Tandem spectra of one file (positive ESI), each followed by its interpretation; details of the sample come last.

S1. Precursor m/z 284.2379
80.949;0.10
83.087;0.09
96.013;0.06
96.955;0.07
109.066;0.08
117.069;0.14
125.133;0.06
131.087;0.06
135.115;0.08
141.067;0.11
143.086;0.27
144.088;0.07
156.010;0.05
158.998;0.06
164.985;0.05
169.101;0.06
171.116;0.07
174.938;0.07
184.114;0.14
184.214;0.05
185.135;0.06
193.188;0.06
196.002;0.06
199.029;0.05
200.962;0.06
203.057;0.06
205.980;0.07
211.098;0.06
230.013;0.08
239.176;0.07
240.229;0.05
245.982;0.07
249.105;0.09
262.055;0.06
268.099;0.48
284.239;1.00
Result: Low-mass fragments fit 169.101 C13H13+, 143.086 C11H11+, 125.133 C9H17+. Observed at 234 s.

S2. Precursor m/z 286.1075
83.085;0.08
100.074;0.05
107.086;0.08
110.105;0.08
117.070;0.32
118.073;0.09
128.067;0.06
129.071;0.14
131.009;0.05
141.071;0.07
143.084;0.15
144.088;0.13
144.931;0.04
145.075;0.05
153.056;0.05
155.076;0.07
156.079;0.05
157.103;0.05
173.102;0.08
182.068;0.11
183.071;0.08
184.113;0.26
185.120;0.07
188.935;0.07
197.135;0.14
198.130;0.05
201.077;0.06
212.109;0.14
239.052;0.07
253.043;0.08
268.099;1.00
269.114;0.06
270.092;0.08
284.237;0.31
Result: Likely formula C16H15NO4 ([M+H]+, ion C16H16NO4+). Observed at 233 s.

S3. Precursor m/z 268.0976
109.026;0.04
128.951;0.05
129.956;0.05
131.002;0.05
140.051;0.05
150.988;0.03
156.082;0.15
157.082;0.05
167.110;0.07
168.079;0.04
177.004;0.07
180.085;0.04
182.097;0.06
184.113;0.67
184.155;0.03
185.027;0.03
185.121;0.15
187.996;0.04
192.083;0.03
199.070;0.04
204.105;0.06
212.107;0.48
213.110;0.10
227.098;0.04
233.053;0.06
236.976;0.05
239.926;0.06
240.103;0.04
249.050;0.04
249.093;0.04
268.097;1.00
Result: Best ion formula, uncertain: C16H14NO3+. A better scan would help confirm this. Estimated probability 0.83. Observed at 237 s.
Peak formulas, by exact mass: 268.097 C16H14NO3+ (precursor); 240.103 C15H14NO2+ (CO lost); 212.107 C14H14NO+ (C2O2 lost); 184.113 C13H14N+ (C3O3 lost); 182.097 C13H12N+ (C3H2O3 lost)
Chance of each structure for C16H15NO4 [M+H-H2O]+: 0.22 Coumarin 343, O=C(O)c1cc2cc3c4c(c2oc1=O)CCCN4CCC3; 0.78 none of these

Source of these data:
MS platform: maXis
Preparation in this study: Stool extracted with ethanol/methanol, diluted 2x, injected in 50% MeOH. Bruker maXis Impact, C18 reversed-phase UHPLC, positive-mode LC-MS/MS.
Run type: pooled QC
Study: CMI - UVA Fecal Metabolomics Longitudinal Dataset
